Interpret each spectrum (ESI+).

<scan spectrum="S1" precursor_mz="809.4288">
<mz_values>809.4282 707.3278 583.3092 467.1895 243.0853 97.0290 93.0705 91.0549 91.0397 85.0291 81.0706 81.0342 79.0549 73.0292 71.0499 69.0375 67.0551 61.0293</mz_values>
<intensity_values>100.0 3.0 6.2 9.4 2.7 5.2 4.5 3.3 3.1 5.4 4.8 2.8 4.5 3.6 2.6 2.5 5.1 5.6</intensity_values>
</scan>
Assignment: Small ions: 97.0290 C5H5O2+, 93.0705 C7H9+, 91.0549 C7H7+, 91.0397 C3H7O3+, 85.0291 C4H5O2+, 81.0706 C6H9+, 81.0342 C5H5O+, 79.0549 C6H7+, 73.0292 C3H5O2+. Collision energy 27.5.

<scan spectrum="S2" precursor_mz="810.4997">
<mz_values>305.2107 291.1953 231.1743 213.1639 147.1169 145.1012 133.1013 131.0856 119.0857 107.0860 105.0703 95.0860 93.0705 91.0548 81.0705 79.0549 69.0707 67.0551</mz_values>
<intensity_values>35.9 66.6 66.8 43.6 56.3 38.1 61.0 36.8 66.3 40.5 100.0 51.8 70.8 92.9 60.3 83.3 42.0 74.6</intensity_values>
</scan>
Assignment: Small ions: 147.1169 C11H15+, 145.1012 C11H13+, 133.1013 C10H13+, 131.0856 C10H11+, 119.0857 C9H11+, 107.0860 C8H11+, 105.0703 C8H9+, 95.0860 C7H11+, 93.0705 C7H9+, 91.0548 C7H7+, 81.0705 C6H9+, 79.0549 C6H7+. Collision energy 27.5.

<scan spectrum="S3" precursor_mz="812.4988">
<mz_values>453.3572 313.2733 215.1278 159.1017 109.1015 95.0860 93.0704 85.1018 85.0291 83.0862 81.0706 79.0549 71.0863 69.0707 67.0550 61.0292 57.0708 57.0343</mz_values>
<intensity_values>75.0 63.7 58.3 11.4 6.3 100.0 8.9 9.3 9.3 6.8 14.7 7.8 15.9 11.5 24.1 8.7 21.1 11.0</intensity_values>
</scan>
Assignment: Small ions: 159.1017 C8H15O3+, 109.1015 C8H13+, 95.0860 C7H11+, 93.0704 C7H9+, 85.1018 C6H13+, 85.0291 C4H5O2+, 83.0862 C6H11+, 81.0706 C6H9+, 79.0549 C6H7+, 71.0863 C5H11+. Collision energy 27.5.

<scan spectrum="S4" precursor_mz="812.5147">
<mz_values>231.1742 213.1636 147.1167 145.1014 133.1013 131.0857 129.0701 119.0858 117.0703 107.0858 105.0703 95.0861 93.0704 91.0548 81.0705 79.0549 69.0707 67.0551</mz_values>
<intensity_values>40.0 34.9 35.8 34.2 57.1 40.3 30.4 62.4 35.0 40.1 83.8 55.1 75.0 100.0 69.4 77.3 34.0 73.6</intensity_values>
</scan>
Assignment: Small ions: 147.1167 C11H15+, 145.1014 C11H13+, 133.1013 C10H13+, 131.0857 C10H11+, 129.0701 C10H9+, 119.0858 C9H11+, 117.0703 C9H9+, 107.0858 C8H11+, 105.0703 C8H9+, 95.0861 C7H11+, 93.0704 C7H9+, 91.0548 C7H7+, 81.0705 C6H9+, 79.0549 C6H7+. Collision energy 27.5.

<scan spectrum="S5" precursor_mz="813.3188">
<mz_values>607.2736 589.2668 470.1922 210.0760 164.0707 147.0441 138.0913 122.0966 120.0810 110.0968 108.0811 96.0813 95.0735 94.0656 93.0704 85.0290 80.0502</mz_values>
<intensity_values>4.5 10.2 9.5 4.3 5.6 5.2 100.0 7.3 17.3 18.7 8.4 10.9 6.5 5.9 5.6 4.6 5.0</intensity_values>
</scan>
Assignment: Small ions: 138.0913 C8H12NO+, 122.0966 C8H12N+, 120.0810 C8H10N+, 110.0968 C7H12N+, 108.0811 C7H10N+, 96.0813 C6H10N+, 94.0656 C6H8N+, 93.0704 C7H9+. Collision energy 27.5.

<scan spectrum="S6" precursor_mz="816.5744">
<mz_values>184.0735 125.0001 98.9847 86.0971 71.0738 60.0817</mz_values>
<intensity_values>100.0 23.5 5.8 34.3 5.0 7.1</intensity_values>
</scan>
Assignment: Best ion formula, uncertain: C44H83NO10P+. Class: Glycerophospholipids. Collision energy 27.5.
Peaks: 60.0817 = C3H10N+; 86.0971 = C5H12N+; 98.9847 = H4O4P+; 125.0001 = C2H6O4P+; 184.0735 = C5H15NO4P+

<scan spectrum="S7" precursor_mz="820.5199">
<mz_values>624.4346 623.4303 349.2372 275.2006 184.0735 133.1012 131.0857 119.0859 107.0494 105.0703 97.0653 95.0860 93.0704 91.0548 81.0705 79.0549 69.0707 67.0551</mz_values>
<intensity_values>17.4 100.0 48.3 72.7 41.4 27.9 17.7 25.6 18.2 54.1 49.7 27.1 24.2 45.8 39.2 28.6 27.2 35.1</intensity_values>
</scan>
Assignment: Small ions: 133.1012 C10H13+, 131.0857 C10H11+, 119.0859 C9H11+, 107.0494 C7H7O+, 105.0703 C8H9+, 97.0653 C6H9O+, 95.0860 C7H11+, 93.0704 C7H9+, 91.0548 C7H7+, 81.0705 C6H9+, 79.0549 C6H7+. Collision energy 27.5.

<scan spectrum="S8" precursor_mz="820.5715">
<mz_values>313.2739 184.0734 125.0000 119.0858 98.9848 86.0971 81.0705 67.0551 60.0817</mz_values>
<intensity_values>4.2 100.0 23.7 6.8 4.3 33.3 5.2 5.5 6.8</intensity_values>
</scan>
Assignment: Best ion formula, uncertain: C43H83NO11P+. Class: Glycerophospholipids. Collision energy 27.5.
Peaks: 60.0817 = C3H10N+; 67.0551 = C5H7+; 81.0705 = C6H9+; 86.0971 = C5H12N+; 98.9848 = H4O4P+; 119.0858 = C9H11+; 125.0000 = C2H6O4P+; 184.0734 = C5H15NO4P+; 313.2739 = C19H37O3+

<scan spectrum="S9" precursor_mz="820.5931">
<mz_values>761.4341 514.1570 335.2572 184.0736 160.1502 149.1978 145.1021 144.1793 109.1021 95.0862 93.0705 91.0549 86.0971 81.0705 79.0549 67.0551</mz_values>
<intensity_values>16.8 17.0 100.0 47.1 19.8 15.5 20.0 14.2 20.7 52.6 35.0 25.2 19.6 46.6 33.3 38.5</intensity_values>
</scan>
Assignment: Small ions: 145.1021 C11H13+, 95.0862 C7H11+, 93.0705 C7H9+, 91.0549 C7H7+, 86.0971 C5H12N+, 81.0705 C6H9+, 79.0549 C6H7+. Collision energy 27.5.

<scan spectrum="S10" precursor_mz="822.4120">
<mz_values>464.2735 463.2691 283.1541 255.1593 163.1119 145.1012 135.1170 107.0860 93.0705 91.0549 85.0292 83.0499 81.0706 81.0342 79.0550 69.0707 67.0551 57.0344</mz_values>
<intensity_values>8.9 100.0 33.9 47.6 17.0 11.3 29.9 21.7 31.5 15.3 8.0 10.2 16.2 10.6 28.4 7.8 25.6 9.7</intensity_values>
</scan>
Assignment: Ion C38H64NO18+, likely [M+NH4]+ of C38H60O18; structure open. Collision energy 27.5.
Peaks: 57.0344 = C3H5O+; 67.0551 = C5H7+; 69.0707 = C5H9+; 79.0550 = C6H7+; 81.0342 = C5H5O+; 81.0706 = C6H9+; 83.0499 = C5H7O+; 85.0292 = C4H5O2+; 91.0549 = C7H7+; 93.0705 = C7H9+; 107.0860 = C8H11+; 135.1170 = C10H15+; 145.1012 = C11H13+; 163.1119 = C11H15O+; 255.1593 = C14H23O4+; 283.1541 = C15H23O5+; 463.2691 = C26H39O7+

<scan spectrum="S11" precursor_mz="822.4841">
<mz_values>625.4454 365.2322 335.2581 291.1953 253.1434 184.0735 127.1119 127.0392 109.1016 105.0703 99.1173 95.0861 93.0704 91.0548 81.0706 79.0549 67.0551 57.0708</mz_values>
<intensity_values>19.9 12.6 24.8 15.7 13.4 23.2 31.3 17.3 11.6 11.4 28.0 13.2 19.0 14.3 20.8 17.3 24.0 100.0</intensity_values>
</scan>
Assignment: Best ion formula, uncertain: C40H72NO16+. Collision energy 27.5.
Peaks: 57.0708 = C4H9+; 67.0551 = C5H7+; 79.0549 = C6H7+; 81.0706 = C6H9+; 91.0548 = C7H7+; 93.0704 = C7H9+; 95.0861 = C7H11+; 99.1173 = C7H15+; 105.0703 = C8H9+; 109.1016 = C8H13+; 127.0392 = C6H7O3+; 127.1119 = C8H15O+; 184.0735 = C9H12O4+•; 253.1434 = C14H21O4+; 291.1953 = C18H27O3+; 335.2581 = C21H35O3+; 365.2322 = C21H33O5+

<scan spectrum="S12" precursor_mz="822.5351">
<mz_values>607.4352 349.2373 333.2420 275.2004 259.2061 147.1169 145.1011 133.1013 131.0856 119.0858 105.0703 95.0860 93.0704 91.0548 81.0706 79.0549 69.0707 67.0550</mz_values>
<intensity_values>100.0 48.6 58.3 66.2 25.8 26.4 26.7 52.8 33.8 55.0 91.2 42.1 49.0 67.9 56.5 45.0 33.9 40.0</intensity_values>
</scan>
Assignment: Small ions: 147.1169 C11H15+, 145.1011 C11H13+, 133.1013 C10H13+, 131.0856 C10H11+, 119.0858 C9H11+, 105.0703 C8H9+, 95.0860 C7H11+, 93.0704 C7H9+, 91.0548 C7H7+, 81.0706 C6H9+, 79.0549 C6H7+. Collision energy 27.5.

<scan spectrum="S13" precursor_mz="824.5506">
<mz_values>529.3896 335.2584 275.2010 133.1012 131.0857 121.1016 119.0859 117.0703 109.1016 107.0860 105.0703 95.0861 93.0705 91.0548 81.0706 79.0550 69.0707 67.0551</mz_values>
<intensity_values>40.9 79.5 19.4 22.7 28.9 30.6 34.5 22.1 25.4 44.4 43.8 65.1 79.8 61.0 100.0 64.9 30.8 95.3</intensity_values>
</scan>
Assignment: Small ions: 133.1012 C10H13+, 131.0857 C10H11+, 121.1016 C9H13+, 119.0859 C9H11+, 117.0703 C9H9+, 109.1016 C8H13+, 107.0860 C8H11+, 105.0703 C8H9+, 95.0861 C7H11+, 93.0705 C7H9+, 91.0548 C7H7+, 81.0706 C6H9+, 79.0550 C6H7+. Collision energy 27.5.

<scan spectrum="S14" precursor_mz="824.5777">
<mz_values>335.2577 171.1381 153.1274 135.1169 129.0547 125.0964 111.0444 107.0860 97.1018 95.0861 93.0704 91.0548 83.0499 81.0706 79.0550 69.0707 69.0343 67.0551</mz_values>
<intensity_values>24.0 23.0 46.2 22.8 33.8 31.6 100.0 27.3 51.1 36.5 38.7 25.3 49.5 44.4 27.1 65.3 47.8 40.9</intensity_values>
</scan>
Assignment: Small ions: 171.1381 C10H19O2+, 153.1274 C10H17O+, 135.1169 C10H15+, 129.0547 C6H9O3+, 125.0964 C8H13O+, 111.0444 C6H7O2+, 107.0860 C8H11+, 97.1018 C7H13+, 95.0861 C7H11+, 93.0704 C7H9+, 91.0548 C7H7+, 83.0499 C5H7O+, 81.0706 C6H9+, 79.0550 C6H7+. Collision energy 27.5.

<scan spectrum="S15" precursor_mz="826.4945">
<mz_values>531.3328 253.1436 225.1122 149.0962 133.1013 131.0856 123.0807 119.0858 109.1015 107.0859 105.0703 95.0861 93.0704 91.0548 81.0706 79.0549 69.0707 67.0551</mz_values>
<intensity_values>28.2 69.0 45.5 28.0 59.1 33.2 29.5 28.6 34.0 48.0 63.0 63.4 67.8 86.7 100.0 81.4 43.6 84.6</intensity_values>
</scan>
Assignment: Ion C43H72NO14+, likely [M+NH4]+ of C43H68O14; structure open. Collision energy 27.5.
Peaks: 67.0551 = C5H7+; 69.0707 = C5H9+; 79.0549 = C6H7+; 81.0706 = C6H9+; 91.0548 = C7H7+; 93.0704 = C7H9+; 95.0861 = C7H11+; 105.0703 = C8H9+; 107.0859 = C8H11+; 109.1015 = C8H13+; 119.0858 = C9H11+; 123.0807 = C8H11O+; 131.0856 = C10H11+; 133.1013 = C10H13+; 149.0962 = C10H13O+; 225.1122 = C12H17O4+; 253.1436 = C14H21O4+; 531.3328 = C31H47O7+

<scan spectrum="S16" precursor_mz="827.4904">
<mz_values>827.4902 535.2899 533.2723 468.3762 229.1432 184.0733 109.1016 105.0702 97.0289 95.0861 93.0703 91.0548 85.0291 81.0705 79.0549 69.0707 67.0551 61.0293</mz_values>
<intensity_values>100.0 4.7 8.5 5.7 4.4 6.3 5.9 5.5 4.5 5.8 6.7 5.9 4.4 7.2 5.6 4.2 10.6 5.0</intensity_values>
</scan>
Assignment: Small ions: 109.1016 C8H13+, 105.0702 C8H9+, 97.0289 C5H5O2+, 95.0861 C7H11+, 93.0703 C7H9+, 91.0548 C7H7+, 85.0291 C4H5O2+, 81.0705 C6H9+, 79.0549 C6H7+. Collision energy 27.5.

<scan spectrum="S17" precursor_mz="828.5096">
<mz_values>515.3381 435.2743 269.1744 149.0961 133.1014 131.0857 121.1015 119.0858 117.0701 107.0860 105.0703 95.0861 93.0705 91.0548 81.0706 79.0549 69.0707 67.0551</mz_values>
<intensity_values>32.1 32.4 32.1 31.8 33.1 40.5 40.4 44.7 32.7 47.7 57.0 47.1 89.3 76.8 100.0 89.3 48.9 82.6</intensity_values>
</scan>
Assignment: Small ions: 149.0961 C10H13O+, 133.1014 C10H13+, 131.0857 C10H11+, 121.1015 C9H13+, 119.0858 C9H11+, 117.0701 C9H9+, 107.0860 C8H11+, 105.0703 C8H9+, 95.0861 C7H11+, 93.0705 C7H9+, 91.0548 C7H7+, 81.0706 C6H9+, 79.0549 C6H7+. Collision energy 27.5.

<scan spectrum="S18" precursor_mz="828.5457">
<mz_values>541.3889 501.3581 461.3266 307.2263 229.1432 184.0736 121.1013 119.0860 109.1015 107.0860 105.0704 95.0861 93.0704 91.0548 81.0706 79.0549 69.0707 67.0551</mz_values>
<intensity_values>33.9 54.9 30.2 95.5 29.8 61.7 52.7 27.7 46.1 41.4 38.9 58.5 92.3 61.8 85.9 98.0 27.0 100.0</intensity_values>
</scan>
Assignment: Small ions: 121.1013 C9H13+, 119.0860 C9H11+, 109.1015 C8H13+, 107.0860 C8H11+, 105.0704 C8H9+, 95.0861 C7H11+, 93.0704 C7H9+, 91.0548 C7H7+, 81.0706 C6H9+, 79.0549 C6H7+. Collision energy 27.5.

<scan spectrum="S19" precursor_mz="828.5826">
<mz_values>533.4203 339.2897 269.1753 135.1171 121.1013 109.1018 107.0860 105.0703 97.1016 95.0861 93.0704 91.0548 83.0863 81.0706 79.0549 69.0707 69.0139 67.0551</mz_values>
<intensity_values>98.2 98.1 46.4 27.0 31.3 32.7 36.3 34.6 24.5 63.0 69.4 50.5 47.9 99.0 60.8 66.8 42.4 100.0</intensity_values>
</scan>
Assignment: Small ions: 135.1171 C10H15+, 121.1013 C9H13+, 109.1018 C8H13+, 107.0860 C8H11+, 105.0703 C8H9+, 97.1016 C7H13+, 95.0861 C7H11+, 93.0704 C7H9+, 91.0548 C7H7+, 83.0863 C6H11+, 81.0706 C6H9+, 79.0549 C6H7+. Collision energy 27.5.

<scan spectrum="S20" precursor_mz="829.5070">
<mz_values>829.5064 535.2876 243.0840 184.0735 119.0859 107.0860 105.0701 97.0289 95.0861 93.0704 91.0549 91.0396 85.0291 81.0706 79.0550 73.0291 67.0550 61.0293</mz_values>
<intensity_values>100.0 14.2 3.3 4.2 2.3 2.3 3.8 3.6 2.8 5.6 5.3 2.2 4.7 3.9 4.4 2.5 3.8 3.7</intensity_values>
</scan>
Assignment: Small ions: 119.0859 C9H11+, 107.0860 C8H11+, 105.0701 C8H9+, 97.0289 C5H5O2+, 95.0861 C7H11+, 93.0704 C7H9+, 91.0549 C7H7+, 91.0396 C3H7O3+, 85.0291 C4H5O2+, 81.0706 C6H9+, 79.0550 C6H7+, 73.0291 C3H5O2+. Collision energy 27.5.

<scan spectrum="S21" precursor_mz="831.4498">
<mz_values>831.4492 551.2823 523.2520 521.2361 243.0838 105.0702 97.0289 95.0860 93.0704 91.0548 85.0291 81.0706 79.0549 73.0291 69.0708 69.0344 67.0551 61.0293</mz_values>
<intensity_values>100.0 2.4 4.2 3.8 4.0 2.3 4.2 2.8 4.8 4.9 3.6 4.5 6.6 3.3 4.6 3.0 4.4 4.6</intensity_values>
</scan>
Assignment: Small ions: 105.0702 C8H9+, 97.0289 C5H5O2+, 95.0860 C7H11+, 93.0704 C7H9+, 91.0548 C7H7+, 85.0291 C4H5O2+, 81.0706 C6H9+, 79.0549 C6H7+, 73.0291 C3H5O2+. Collision energy 27.5.

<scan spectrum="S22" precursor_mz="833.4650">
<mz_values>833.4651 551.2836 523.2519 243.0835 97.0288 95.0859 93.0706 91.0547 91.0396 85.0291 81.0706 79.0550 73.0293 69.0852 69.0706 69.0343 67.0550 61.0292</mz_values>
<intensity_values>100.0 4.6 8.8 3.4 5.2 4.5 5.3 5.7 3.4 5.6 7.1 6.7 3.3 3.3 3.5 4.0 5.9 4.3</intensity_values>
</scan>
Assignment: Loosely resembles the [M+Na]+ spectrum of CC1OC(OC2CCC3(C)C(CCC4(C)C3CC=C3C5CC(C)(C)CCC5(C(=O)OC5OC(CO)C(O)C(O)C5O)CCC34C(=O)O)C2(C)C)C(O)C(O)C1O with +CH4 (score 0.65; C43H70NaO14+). Small ions: 97.0288 C5H5O2+, 95.0859 C7H11+, 93.0706 C7H9+, 91.0547 C7H7+, 91.0396 C3H7O3+, 85.0291 C4H5O2+, 81.0706 C6H9+, 79.0550 C6H7+, 69.0706 C5H9+. Collision energy 27.5.

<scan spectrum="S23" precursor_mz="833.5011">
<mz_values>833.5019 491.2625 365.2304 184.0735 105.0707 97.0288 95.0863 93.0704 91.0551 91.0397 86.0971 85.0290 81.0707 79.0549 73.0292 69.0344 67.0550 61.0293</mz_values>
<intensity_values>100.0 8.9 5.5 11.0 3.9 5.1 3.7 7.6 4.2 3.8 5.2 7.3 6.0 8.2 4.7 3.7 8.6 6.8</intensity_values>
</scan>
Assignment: Small ions: 105.0707 C8H9+, 97.0288 C5H5O2+, 95.0863 C7H11+, 93.0704 C7H9+, 91.0397 C3H7O3+, 86.0971 C5H12N+, 85.0290 C4H5O2+, 79.0549 C6H7+. Collision energy 27.5.

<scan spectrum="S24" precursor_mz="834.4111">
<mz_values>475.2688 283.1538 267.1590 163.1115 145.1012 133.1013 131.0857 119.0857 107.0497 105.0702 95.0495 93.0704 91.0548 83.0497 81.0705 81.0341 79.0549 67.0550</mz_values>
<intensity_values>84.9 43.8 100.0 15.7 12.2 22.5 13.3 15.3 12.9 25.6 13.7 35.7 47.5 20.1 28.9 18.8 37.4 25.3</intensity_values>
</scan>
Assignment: Small ions: 145.1012 C11H13+, 133.1013 C10H13+, 131.0857 C10H11+, 119.0857 C9H11+, 107.0497 C7H7O+, 105.0702 C8H9+, 95.0495 C6H7O+, 93.0704 C7H9+, 91.0548 C7H7+, 83.0497 C5H7O+, 81.0705 C6H9+, 81.0341 C5H5O+, 79.0549 C6H7+. Collision energy 27.5.

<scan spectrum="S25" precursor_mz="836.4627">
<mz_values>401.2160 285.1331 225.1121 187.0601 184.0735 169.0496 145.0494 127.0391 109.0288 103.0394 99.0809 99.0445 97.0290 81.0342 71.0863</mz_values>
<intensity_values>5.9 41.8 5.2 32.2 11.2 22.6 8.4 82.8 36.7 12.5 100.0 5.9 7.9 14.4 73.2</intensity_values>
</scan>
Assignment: Small ions: 127.0391 C6H7O3+, 109.0288 C6H5O2+, 103.0394 C4H7O3+, 99.0809 C6H11O+, 99.0445 C5H7O2+, 97.0290 C5H5O2+, 81.0342 C5H5O+. Collision energy 27.5.

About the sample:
Species named by the depositors: Lygodium japonicum
Instrument: Q Exactive
Data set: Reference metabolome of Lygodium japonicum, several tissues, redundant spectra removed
